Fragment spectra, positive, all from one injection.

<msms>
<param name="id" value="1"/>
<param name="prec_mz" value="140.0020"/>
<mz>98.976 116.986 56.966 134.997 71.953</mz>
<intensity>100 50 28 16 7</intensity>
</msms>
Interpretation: Likely inorganic or metal-containing ion. Confidence 0.80. Collision energy 27.5.

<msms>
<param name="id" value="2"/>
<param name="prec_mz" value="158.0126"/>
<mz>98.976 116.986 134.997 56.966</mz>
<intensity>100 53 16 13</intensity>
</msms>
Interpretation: Probably not a sample metabolite as such: calcium adduct ion, CaC4H8NO3+. Confidence 0.91. Collision energy 27.5.

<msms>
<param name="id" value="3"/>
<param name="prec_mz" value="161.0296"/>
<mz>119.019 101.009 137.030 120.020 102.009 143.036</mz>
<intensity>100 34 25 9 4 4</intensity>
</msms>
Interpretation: Probably not a sample metabolite as such: magnesium adduct ion, MgC4H9O5+. Confidence 0.83. Collision energy 27.5.

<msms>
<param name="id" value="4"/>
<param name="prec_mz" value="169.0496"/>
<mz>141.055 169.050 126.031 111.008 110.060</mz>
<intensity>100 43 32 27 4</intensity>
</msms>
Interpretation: [M+H]+ of C8H8O4; best candidate, uncertain: 2,6-Dimethoxyquinone, COC1=CC(=O)C=C(OC)C1=O. Confidence 0.66. Collision energy 27.5.
Possible structures for C8H8O4 [M+H]+ (probability): 2,6-Dimethoxyquinone, COC1=CC(=O)C=C(OC)C1=O (0.66) | 2,5-Dimethoxy-1,4-benzoquinone, COC1=CC(=O)C(OC)=CC1=O (0.08) | 4,5-dimethoxycyclohexa-3,5-diene-1,2-dione, COC1=CC(=O)C(=O)C=C1OC (0.07) | 3,5-dimethoxycyclohexa-3,5-diene-1,2-dione, COC1=CC(=O)C(=O)C(OC)=C1 (0.03) | something else (0.16)
Peak formulas, by exact mass: m/z 111.008 C5H3O3+ (C3H6O lost) | m/z 126.031 C6H6O3+• | m/z 141.055 C7H9O3+ (CO lost) | m/z 169.050 C8H9O4+ precursor

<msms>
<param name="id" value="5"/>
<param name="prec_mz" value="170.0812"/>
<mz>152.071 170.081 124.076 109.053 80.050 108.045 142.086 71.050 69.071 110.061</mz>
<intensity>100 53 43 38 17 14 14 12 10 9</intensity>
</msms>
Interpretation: Best ion formula, uncertain: C8H12NO3+. The call may need more than this one scan. Confidence 0.67. Collision energy 27.5.
Peak formulas, by exact mass: m/z 69.071 C5H9+ | m/z 71.050 C4H7O+ (C4H5NO2 lost) | m/z 80.050 C5H6N+ (C3H6O3 lost) | m/z 108.045 C6H6NO+ (C2H6O2 lost) | m/z 109.053 C6H7NO+• | m/z 110.061 C6H8NO+ (C2H4O2 lost) | m/z 124.076 C7H10NO+ (CH2O2 lost) | m/z 142.086 C7H12NO2+ (CO lost) | m/z 152.071 C8H10NO2+ (H2O lost) | m/z 170.081 C8H12NO3+ precursor

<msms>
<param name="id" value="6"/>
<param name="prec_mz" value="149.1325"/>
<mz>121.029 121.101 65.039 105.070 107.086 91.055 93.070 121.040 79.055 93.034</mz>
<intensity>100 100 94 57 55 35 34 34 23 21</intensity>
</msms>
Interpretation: The ion is C11H17+. Confidence 1.00. Collision energy 27.5.
Peak formulas, by exact mass: m/z 65.039 C5H5+ (C6H12 lost) | m/z 79.055 C6H7+ (C5H10 lost) | m/z 91.055 C7H7+ (C4H10 lost) | m/z 93.070 C7H9+ (C4H8 lost) | m/z 105.070 C8H9+ (C3H8 lost) | m/z 107.086 C8H11+ (C3H6 lost) | m/z 121.101 C9H13+ (C2H4 lost)

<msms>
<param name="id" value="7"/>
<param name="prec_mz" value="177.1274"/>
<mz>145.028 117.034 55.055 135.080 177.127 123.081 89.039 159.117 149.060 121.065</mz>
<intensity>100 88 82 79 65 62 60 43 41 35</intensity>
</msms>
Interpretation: The ion is C12H17O+. Confidence 1.00. Collision energy 27.5.
Peak formulas, by exact mass: m/z 55.055 C4H7+ | m/z 89.039 C7H5+ (C5H12O lost) | m/z 121.065 C8H9O+ (C4H8 lost) | m/z 123.081 C8H11O+ (C4H6 lost) | m/z 135.080 C9H11O+ (C3H6 lost) | m/z 159.117 C12H15+ (H2O lost) | m/z 177.127 C12H17O+ precursor

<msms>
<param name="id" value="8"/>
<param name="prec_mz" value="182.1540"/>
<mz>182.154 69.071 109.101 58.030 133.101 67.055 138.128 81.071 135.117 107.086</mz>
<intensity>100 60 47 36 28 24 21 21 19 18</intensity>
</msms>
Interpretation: C11H20NO+; most likely C11H19NO as [M+H]+. No structure assigned. Confidence 0.84. Collision energy 27.5.
Peak formulas, by exact mass: m/z 58.030 C2H4NO+ | m/z 67.055 C5H7+ | m/z 69.071 C5H9+ | m/z 81.071 C6H9+ | m/z 107.086 C8H11+ (C3H9NO lost) | m/z 109.101 C8H13+ (C3H7NO lost) | m/z 133.101 C10H13+ (CH7NO lost) | m/z 135.117 C10H15+ (CH5NO lost) | m/z 138.128 C9H16N+ (C2H4O lost) | m/z 182.154 C11H20NO+ precursor

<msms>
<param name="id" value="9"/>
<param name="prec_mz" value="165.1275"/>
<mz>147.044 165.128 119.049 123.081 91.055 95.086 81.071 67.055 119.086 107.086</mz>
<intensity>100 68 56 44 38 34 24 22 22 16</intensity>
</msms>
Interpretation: The ion is C11H17O+. Confidence 1.00. Collision energy 27.5.
Peak formulas, by exact mass: m/z 67.055 C5H7+ (C6H10O lost) | m/z 81.071 C6H9+ (C5H8O lost) | m/z 91.055 C7H7+ (C4H10O lost) | m/z 95.086 C7H11+ (C4H6O lost) | m/z 107.086 C8H11+ (C3H6O lost) | m/z 119.086 C9H11+ (C2H6O lost) | m/z 123.081 C8H11O+ (C3H6 lost) | m/z 165.128 C11H17O+ precursor

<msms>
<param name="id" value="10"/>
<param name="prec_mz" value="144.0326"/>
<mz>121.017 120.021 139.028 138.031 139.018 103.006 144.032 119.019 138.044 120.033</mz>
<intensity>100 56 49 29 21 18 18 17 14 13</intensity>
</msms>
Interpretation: Probably not a sample metabolite as such: calcium adduct ion, CaC4H10NO2+. Confidence 0.57. Collision energy 27.5.

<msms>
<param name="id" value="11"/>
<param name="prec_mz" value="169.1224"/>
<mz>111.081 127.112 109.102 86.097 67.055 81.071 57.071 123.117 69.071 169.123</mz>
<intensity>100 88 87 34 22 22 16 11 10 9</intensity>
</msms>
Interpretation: Precursor loses C2H2O to 127.112, CH2O2 to 123.117, C2H4O2 to 109.102. Fragments with one fitting formula: 127.112 C8H15O+, 123.117 C9H15+, 111.081 C7H11O+, 109.102 C8H13+, 81.071 C6H9+. Collision energy 27.5.

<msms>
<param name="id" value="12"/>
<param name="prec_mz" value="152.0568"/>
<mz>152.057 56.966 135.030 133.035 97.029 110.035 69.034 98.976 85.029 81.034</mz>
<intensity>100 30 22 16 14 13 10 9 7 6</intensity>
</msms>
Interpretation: Best ion formula, uncertain: C5H6N5O+. Collision energy 27.5.

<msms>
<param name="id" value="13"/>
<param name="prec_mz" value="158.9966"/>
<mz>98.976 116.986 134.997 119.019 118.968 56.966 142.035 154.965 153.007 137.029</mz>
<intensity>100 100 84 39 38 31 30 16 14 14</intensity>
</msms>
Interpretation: Probably not a sample metabolite as such: calcium adduct ion, CaC4H7O4+. Confidence 0.75. Collision energy 27.5.

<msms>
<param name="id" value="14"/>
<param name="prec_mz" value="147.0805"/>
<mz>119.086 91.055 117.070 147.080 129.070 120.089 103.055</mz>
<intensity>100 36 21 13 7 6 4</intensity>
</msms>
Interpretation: [M+H-H2O]+ of C10H12O2; best candidate, uncertain: 2,4,6-trimethylbenzoic acid, Cc1cc(C)c(C(=O)O)c(C)c1. Class: Benzene and substituted derivatives. Confidence 0.52. Collision energy 27.5.
Possible structures for C10H12O2 [M+H-H2O]+ (probability): 2,4,6-trimethylbenzoic acid, Cc1cc(C)c(C(=O)O)c(C)c1 (0.52) | something else (0.48)
Peak formulas, by exact mass: m/z 91.055 C7H7+ (C3H4O lost) | m/z 103.055 C8H7+ (C2H4O lost) | m/z 117.070 C9H9+ (CH2O lost) | m/z 119.086 C9H11+ (CO lost) | m/z 129.070 C10H9+ (H2O lost) | m/z 147.080 C10H11O+ precursor

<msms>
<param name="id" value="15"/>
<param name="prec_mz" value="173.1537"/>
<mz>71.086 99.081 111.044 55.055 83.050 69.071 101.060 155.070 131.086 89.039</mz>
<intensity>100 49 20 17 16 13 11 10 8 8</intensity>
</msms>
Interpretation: C10H21O2+; most likely C10H20O2 as [M+H]+. No structure assigned. Confidence 0.85. Collision energy 27.5.
Peak formulas, by exact mass: m/z 55.055 C4H7+ | m/z 69.071 C5H9+ | m/z 71.086 C5H11+ | m/z 83.050 C5H7O+ (C5H14O lost) | m/z 99.081 C6H11O+ (C4H10O lost) | m/z 101.060 C5H9O2+ (C5H12 lost)

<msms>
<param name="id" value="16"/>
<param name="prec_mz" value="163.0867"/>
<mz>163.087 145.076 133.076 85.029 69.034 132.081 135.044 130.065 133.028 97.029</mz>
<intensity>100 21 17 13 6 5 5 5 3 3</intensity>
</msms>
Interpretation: C9H11N2O+; most likely C9H10N2O as [M+H]+. No structure assigned. Confidence 0.88. Collision energy 27.5.
Peak formulas, by exact mass: m/z 69.034 C4H5O+ (C5H6N2 lost) | m/z 133.076 C8H9N2+ (CH2O lost) | m/z 145.076 C9H9N2+ (H2O lost) | m/z 163.087 C9H11N2O+ precursor

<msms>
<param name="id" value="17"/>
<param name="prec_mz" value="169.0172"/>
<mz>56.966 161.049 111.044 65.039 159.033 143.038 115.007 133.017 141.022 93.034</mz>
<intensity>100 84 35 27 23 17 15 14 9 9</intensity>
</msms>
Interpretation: Fragments with one fitting formula: 93.034 C6H5O+. Collision energy 27.5.

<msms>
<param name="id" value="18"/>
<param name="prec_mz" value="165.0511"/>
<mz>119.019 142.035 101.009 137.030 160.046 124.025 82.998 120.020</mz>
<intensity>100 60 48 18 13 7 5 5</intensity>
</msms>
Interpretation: Probably not a sample metabolite as such: magnesium adduct ion, MgC6H9N2O2+. Confidence 0.76. Collision energy 27.5.

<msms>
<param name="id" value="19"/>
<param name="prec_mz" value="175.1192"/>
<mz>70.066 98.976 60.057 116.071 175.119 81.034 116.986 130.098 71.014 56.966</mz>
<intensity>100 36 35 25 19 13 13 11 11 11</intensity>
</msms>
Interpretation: [M+H]+ of C6H14N4O2, probably Arginine, NC(N)=NCCCC(N)C(=O)O. Class: Carboxylic acids and derivatives. Confidence 0.82. Collision energy 27.5.
Possible structures for C6H14N4O2 [M+H]+ (probability): Arginine, NC(N)=NCCCC(N)C(=O)O (0.82) | something else (0.18)
Peak formulas, by exact mass: m/z 70.066 C4H8N+ | m/z 71.014 C3H3O2+ | m/z 116.071 C5H10NO2+ (piece *CCCC(N)C(=O)O) | m/z 130.098 C5H12N3O+ (CH3NO lost) | m/z 175.119 C6H15N4O2+ precursor

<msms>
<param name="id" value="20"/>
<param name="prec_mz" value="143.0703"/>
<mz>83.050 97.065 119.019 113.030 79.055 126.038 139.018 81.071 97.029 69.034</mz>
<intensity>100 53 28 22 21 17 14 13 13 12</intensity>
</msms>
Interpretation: C7H11O3+; most likely C7H10O3 as [M+H]+. No structure assigned. Confidence 0.82. Collision energy 27.5.
Peak formulas, by exact mass: m/z 69.034 C4H5O+ (C3H6O2 lost) | m/z 79.055 C6H7+ (CH2O2 + H2O lost) | m/z 81.071 C6H9+ (CH2O3 lost) | m/z 83.050 C5H7O+ (C2H4O2 lost) | m/z 97.029 C5H5O2+ (C2H6O lost) | m/z 97.065 C6H9O+ (CH2O2 lost)

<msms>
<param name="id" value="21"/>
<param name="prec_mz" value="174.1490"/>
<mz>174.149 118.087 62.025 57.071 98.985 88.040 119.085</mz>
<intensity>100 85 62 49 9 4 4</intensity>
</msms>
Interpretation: C9H20NO2+; most likely C9H19NO2 as [M+H]+. No structure assigned. Confidence 0.88. Collision energy 27.5.
Peak formulas, by exact mass: m/z 57.071 C4H9+ | m/z 62.025 CH4NO2+ | m/z 88.040 C3H6NO2+ (C6H14 lost) | m/z 118.087 C5H12NO2+ (C4H8 lost) | m/z 174.149 C9H20NO2+ precursor

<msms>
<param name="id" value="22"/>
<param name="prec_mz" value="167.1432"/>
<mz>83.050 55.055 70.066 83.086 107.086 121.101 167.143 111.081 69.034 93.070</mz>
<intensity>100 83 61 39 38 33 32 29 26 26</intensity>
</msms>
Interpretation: Precursor loses C2H6O to 121.101, C4H8 to 111.081. Fragments with one fitting formula: 121.101 C9H13+, 111.081 C7H11O+, 107.086 C8H11+, 93.070 C7H9+, 83.086 C6H11+, 83.050 C5H7O+. Collision energy 27.5.

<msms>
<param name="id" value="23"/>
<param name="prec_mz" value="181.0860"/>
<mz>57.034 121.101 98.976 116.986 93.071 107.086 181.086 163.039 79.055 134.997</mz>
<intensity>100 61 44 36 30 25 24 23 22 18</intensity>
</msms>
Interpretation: C10H13O3+; most likely C10H12O3 as [M+H]+. No structure assigned. Confidence 0.74. Collision energy 27.5.
Peak formulas, by exact mass: m/z 57.034 C3H5O+ | m/z 79.055 C6H7+ | m/z 93.071 C7H9+ (C3H4O3 lost) | m/z 107.086 C8H11+ (C2H2O3 lost) | m/z 181.086 C10H13O3+ precursor

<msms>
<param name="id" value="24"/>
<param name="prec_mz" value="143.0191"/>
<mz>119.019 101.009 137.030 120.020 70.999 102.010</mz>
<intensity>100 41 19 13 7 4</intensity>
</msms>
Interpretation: Probably not a sample metabolite as such: magnesium adduct ion, MgC4H7O4+. Confidence 0.52. Collision energy 27.5.

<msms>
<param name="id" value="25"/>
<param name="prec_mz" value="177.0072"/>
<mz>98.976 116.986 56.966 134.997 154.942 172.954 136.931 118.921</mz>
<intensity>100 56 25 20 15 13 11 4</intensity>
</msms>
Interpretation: Probably not a sample metabolite as such: calcium adduct ion, CaC4H9O5+. Confidence 0.76. Collision energy 27.5.

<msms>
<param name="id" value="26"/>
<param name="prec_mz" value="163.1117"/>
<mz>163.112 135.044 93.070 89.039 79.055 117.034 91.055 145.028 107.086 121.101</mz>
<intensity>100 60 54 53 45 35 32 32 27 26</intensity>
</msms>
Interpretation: The ion is C11H15O+. Confidence 1.00. Collision energy 27.5.
Peak formulas, by exact mass: m/z 79.055 C6H7+ (C5H8O lost) | m/z 89.039 C7H5+ (C4H10O lost) | m/z 91.055 C7H7+ (C4H8O lost) | m/z 93.070 C7H9+ (C4H6O lost) | m/z 107.086 C8H11+ (C3H4O lost) | m/z 121.101 C9H13+ (C2H2O lost) | m/z 163.112 C11H15O+ precursor

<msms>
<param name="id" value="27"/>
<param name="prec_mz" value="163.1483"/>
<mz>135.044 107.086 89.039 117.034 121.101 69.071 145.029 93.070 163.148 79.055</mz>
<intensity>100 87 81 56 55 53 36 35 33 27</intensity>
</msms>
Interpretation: The ion is C12H19+. Collision energy 27.5.

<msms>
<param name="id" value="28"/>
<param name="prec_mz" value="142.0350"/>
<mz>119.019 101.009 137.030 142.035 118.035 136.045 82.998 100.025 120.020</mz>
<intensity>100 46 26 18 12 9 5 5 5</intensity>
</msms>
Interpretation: Probably not a sample metabolite as such: magnesium adduct ion, MgC4H8NO3+. Confidence 0.95. Collision energy 27.5.

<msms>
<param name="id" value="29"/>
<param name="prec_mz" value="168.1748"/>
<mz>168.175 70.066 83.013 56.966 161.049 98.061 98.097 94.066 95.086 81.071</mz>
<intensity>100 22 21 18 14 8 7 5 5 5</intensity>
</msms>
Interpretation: C11H22N+; most likely C11H21N as [M+H]+. No structure assigned. Collision energy 27.5.

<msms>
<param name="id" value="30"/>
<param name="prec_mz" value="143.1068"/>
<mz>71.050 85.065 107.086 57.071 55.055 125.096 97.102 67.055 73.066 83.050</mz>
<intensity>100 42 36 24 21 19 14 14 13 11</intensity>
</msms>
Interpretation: C8H15O2+; most likely C8H14O2 as [M+H]+. No structure assigned. Confidence 0.89. Collision energy 27.5.
Peak formulas, by exact mass: m/z 55.055 C4H7+ (C4H8O2 lost) | m/z 57.071 C4H9+ (C4H6O2 lost) | m/z 67.055 C5H7+ (C3H8O2 lost) | m/z 71.050 C4H7O+ (C4H8O lost) | m/z 73.066 C4H9O+ (C4H6O lost) | m/z 83.050 C5H7O+ (C3H8O lost) | m/z 85.065 C5H9O+ (C3H6O lost) | m/z 97.102 C7H13+ (CH2O2 lost) | m/z 107.086 C8H11+ (2 H2O lost) | m/z 125.096 C8H13O+ (H2O lost)

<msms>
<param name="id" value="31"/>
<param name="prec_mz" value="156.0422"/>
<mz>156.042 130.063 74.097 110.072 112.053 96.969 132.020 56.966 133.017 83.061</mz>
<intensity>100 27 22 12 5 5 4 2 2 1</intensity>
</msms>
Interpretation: Precursor loses CO2 to 112.053, C3H9N to 96.969. Collision energy 27.5.

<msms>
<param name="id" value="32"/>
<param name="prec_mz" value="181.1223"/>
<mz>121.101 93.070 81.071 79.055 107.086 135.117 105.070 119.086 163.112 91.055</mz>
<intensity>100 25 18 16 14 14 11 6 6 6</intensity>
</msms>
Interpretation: C11H17O2+; most likely C11H16O2 as [M+H]+. No structure assigned. Confidence 0.85. Collision energy 27.5.
Peak formulas, by exact mass: m/z 79.055 C6H7+ | m/z 81.071 C6H9+ | m/z 91.055 C7H7+ (C4H10O2 lost) | m/z 93.070 C7H9+ (C4H8O2 lost) | m/z 105.070 C8H9+ (C3H8O2 lost) | m/z 107.086 C8H11+ (C3H6O2 lost) | m/z 119.086 C9H11+ (C2H6O2 lost) | m/z 121.101 C9H13+ (C2H4O2 lost) | m/z 135.117 C10H15+ (CH2O2 lost) | m/z 163.112 C11H15O+ (H2O lost)

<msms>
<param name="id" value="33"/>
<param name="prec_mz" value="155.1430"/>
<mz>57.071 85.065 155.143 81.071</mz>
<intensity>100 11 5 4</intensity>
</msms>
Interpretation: C10H19O+; most likely C10H18O as [M+H]+. No structure assigned. Confidence 0.84. Collision energy 27.5.
Peak formulas, by exact mass: m/z 57.071 C4H9+ (C6H10O lost) | m/z 81.071 C6H9+ (C4H10O lost) | m/z 85.065 C5H9O+ (C5H10 lost) | m/z 155.143 C10H19O+ precursor

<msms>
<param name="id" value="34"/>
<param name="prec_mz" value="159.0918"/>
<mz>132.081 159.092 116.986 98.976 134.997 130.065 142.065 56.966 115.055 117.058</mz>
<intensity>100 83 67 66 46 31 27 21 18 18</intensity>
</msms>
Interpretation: Best ion formula, uncertain: C10H11N2+. Collision energy 27.5.

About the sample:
Source given for the study: Lygodium japonicum
Instrument: Q Exactive
Data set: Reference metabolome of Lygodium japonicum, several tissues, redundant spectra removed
